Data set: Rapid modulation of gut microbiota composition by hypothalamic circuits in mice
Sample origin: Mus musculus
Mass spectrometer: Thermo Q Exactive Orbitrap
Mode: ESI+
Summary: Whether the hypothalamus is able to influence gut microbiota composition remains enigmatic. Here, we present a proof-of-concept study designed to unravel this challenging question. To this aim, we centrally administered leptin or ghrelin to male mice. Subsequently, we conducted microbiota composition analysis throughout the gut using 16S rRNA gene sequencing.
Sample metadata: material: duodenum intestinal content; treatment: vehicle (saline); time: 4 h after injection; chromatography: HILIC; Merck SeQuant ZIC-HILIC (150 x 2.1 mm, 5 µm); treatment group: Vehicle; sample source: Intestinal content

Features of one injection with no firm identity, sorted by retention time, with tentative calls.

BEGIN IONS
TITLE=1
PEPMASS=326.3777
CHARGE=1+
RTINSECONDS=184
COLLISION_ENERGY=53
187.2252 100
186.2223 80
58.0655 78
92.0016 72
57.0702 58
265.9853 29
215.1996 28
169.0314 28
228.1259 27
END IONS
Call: The ion is C22H48N+. Much of the strong signal is not assigned to this ion.

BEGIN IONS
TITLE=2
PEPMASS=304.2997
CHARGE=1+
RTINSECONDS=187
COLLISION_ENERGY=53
92.0577 100
91.0543 96 C7H7+
58.0655 38 C3H8N+
93.0610 21
65.0388 14 C5H5+
59.0688 14
66.0421 11
214.2444 7
213.2413 7
END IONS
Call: The ion is C21H38N+. Class: Benzene and substituted derivatives. (p = 0.99)

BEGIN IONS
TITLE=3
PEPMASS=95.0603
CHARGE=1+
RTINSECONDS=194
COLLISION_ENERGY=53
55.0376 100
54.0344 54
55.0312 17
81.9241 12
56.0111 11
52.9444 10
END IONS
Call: The ion is C5H7N2+. Much of the strong signal is not assigned to this ion.

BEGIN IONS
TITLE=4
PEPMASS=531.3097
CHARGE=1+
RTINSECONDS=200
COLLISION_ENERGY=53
497.2771 100
126.0220 52 C2H8NO3S+
515.2875 29
91.0545 25 C7H7+
105.0701 23 C8H9+
67.0544 16 C5H7+
81.0700 14 C6H9+
92.0008 14 C4N2O+•
79.0543 14 C6H7+
95.0856 12 C7H11+
107.0857 10 C8H11+
119.0859 10 C9H11+
55.0546 10 C4H7+
95.0490 9 C6H7O+
93.0700 7 C7H9+
211.1490 7 C16H19+
108.0112 6 C2H6NO2S+
147.1161 6 C11H15+
106.0738 6
109.1014 6 C8H13+
145.1015 6 C11H13+
309.7093 5
215.9271 5
92.0577 5
142.0765 5
160.1200 5
146.8580 5
96.0528 5
209.9419 5
117.0694 5 C9H9+
141.0691 4 C11H9+
80.0576 4
336.2376 4 C16H34NO6+
338.1831 4
132.0890 4
82.0735 4
END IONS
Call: Tentative composition C26H47N2O7S+. This ion alone may not settle the call. (p = 0.63)

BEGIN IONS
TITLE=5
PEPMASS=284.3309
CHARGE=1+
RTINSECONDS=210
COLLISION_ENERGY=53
60.0811 100 C3H10N+
57.0702 24 C4H9+
61.0843 17
58.0654 15 C3H8N+
77.0986 9
52.0537 9
END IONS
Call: [M]+ of C19H42N; probably cetrimonium, CCCCCCCCCCCCCCCC[N+](C)(C)C or a near isomer. Class: Organonitrogen compounds. (p = 0.88).
Chance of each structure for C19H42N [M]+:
  cetrimonium, CCCCCCCCCCCCCCCC[N+](C)(C)C, p=0.88
  none of these, p=0.12

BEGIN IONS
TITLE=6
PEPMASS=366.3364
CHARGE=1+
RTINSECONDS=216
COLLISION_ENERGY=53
67.0545 100 C5H7+
81.0700 79 C6H9+
55.0546 48 C4H7+
69.0700 39 C5H9+
95.0856 38 C7H11+
176.1433 36 C12H18N+
68.0578 36
79.0543 30 C6H7+
105.0699 23 C8H9+
82.0731 21
308.2668 20
171.0920 20
91.0542 18 C7H7+
244.1572 16
96.0888 16
80.0576 13
92.0053 13
92.0001 12
65.0387 12 C5H5+
70.0652 10
110.1045 9
70.0733 9
53.0025 9 C3HO+
56.0580 8
147.1046 8
83.0855 8 C6H11+
94.0735 8
93.0699 8 C7H9+
118.0655 7 C8H8N+
121.1018 7 C9H13+
99.0446 6 C5H7O2+
53.0389 5 C4H5+
END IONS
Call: Tentative composition C23H44NO2+. (p = 0.51)

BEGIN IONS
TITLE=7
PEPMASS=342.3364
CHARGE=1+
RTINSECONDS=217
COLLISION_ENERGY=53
284.2668 100
84.0809 84 C5H10N+
57.0702 33 C4H9+
155.1182 21
283.2637 15 C18H35O2+
71.0857 13 C5H11+
183.1125 10
55.0545 9 C4H7+
73.0284 7 C3H5O2+
85.1012 7 C6H13+
112.0757 6 C6H10NO+
53.0026 5 C3HO+
81.0699 5 C6H9+
92.0009 5
190.0071 5
97.1012 4 C7H13+
72.0887 4
69.0701 4 C5H9+
58.0734 4
92.0062 4
89.9133 4
111.8427 4
END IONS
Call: Tentative composition C21H44NO2+. (p = 0.80)

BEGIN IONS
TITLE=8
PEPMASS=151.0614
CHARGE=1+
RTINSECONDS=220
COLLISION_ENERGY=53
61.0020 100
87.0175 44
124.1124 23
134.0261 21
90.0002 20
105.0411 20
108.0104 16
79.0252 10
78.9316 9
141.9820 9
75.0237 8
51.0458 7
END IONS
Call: The ion is C6H7N4O+. This scan alone may not settle the call. Much of the strong signal is not assigned to this ion.

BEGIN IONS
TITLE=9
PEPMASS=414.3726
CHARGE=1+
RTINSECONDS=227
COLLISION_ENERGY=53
84.0808 100 C5H10N+
110.0969 78 C7H12N+
261.2054 78
91.0544 75 C7H7+
92.0048 67
260.2028 65
81.0699 56 C6H9+
69.0698 52 C5H9+
135.9745 41
93.0700 39 C7H9+
287.2597 39
210.2218 38 C14H28N+
55.0547 37 C4H7+
105.0703 37 C8H9+
95.0492 35 C6H7O+
END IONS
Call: Tentative composition C28H48NO+. This scan alone may not settle the call. (p = 0.79)

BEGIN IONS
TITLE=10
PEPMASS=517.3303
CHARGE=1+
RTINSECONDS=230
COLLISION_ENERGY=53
502.3066 100 C25H46N2O6S+•
466.2862 62 C25H42N2O4S+•
484.2958 61 C25H44N2O5S+•
91.0543 55 C7H7+
105.0702 53 C8H9+
79.0544 31 C6H7+
67.0545 31 C5H7+
128.0178 30
81.0699 28 C6H9+
93.0698 26 C7H9+
126.0220 25 C2H8NO3S+
55.0546 23 C4H7+
95.0857 22 C7H11+
119.0860 20 C9H11+
107.0857 19 C8H11+
133.1014 16 C10H13+
201.1641 13 C15H21+
135.1173 12 C10H15+
92.0052 11
149.1331 10 C11H17+
95.0494 10 C6H7O+
92.0577 10
131.0858 10 C10H11+
121.1015 10 C9H13+
129.0704 9 C10H9+
109.1017 9 C8H13+
106.0732 9
161.1327 8 C12H17+
120.0889 8
91.9992 8
68.0576 8
145.1006 7 C11H13+
147.1168 7 C11H15+
159.1169 7 C12H15+
108.0892 7
53.0390 7 C4H5+
END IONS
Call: C26H49N2O6S+; most likely C26H45NO6S as [M+NH4]+. No structure assigned. (p = 0.74).
Chance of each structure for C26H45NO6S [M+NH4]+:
  Taurodeoxycholic acid, CC(CCC(=O)NCCS(=O)(=O)O)C1CCC2C3CCC4CC(O)CCC4(C)C3CC(O)C12C, p=0.11
  none of these, p=0.89

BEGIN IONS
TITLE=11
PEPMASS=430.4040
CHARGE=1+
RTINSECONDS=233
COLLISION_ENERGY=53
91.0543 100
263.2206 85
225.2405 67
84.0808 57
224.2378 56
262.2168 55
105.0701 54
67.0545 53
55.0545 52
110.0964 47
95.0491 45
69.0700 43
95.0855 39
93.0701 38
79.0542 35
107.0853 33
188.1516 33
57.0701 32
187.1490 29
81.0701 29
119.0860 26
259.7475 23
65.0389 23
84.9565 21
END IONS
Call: Fragments with one fitting formula: 119.0860 C9H11+, 110.0964 C7H12N+, 107.0853 C8H11+, 105.0701 C8H9+, 95.0855 C7H11+, 95.0491 C6H7O+, 93.0701 C7H9+, 91.0543 C7H7+, 84.0808 C5H10N+, 81.0701 C6H9+, 79.0542 C6H7+, 69.0700 C5H9+, 67.0545 C5H7+, 65.0389 C5H5+, 57.0701 C4H9+, 55.0545 C4H7+.

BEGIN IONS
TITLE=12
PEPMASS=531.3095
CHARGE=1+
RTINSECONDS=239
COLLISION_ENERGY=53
497.2760 100
126.0222 69 C2H8NO3S+
91.0542 43 C7H7+
515.2864 37
105.0702 33 C8H9+
79.0545 26 C6H7+
55.0547 19 C4H7+
81.0703 19 C6H9+
119.0862 18 C9H11+
67.0546 16 C5H7+
95.0494 15 C6H7O+
106.0739 13
93.0702 13 C7H9+
128.0620 12 C10H8+•
70.0656 12 C4H8N+
108.0119 12 C2H6NO2S+
145.1011 11 C11H13+
92.0577 10
95.0857 10 C7H11+
107.0860 10 C8H11+
141.0706 10 C11H9+
117.0703 9 C9H9+
131.0860 9 C10H11+
198.1371 8
160.1210 8
96.0530 7
108.0893 7
290.2222 7
144.0889 6
129.0675 6
END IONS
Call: Tentative composition C26H47N2O7S+. This ion alone may not settle the call. (p = 0.56)

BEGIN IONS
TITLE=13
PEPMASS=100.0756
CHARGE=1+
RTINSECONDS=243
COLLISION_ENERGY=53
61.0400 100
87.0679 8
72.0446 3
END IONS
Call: The ion is C5H10NO+. Much of the strong signal is not assigned to this ion.

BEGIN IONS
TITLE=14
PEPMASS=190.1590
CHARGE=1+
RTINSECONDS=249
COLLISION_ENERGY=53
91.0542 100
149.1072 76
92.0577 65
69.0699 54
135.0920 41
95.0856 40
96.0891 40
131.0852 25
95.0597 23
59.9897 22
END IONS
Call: The ion is C13H20N+. This scan alone may not settle the call. Much of the strong signal is not assigned to this ion.

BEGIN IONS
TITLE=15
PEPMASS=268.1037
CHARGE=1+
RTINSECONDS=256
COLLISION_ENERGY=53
136.0620 100 C5H6N5+
137.0663 80
120.0387 14
119.0355 14 C5H3N4+
138.0492 9
92.0244 7 C4H2N3+
171.8676 4
68.0295 3
END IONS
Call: [M+H]+ of C10H13N5O4; best candidate, uncertain: Adenosine, Nc1ncnc2c1ncn2C1OC(CO)C(O)C1O. Class: Purine nucleosides. (p = 0.62).
Chance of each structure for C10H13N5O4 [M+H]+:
  Adenosine, Nc1ncnc2c1ncn2C1OC(CO)C(O)C1O, p=0.62
  Nc1ncnc2c1ncn2C(CO)OC(C=O)CO, p=0.09
  none of these, p=0.29

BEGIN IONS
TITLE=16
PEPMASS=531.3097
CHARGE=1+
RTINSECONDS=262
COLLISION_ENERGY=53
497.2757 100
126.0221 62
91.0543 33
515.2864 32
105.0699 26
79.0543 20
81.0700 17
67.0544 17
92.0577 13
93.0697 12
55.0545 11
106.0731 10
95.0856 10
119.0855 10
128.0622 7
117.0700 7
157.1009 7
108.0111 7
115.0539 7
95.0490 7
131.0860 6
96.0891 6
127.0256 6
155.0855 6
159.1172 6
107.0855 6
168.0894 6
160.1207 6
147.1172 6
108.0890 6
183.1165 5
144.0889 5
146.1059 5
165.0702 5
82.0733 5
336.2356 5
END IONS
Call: Fragments with one fitting formula: 165.0702 C13H9+, 159.1172 C12H15+, 157.1009 C12H13+, 155.0855 C12H11+, 147.1172 C11H15+, 131.0860 C10H11+, 119.0855 C9H11+, 117.0700 C9H9+, 115.0539 C9H7+, 107.0855 C8H11+, 105.0699 C8H9+, 95.0856 C7H11+, 95.0490 C6H7O+, 93.0697 C7H9+, 91.0543 C7H7+, 81.0700 C6H9+, 79.0543 C6H7+, 67.0544 C5H7+, 55.0545 C4H7+.
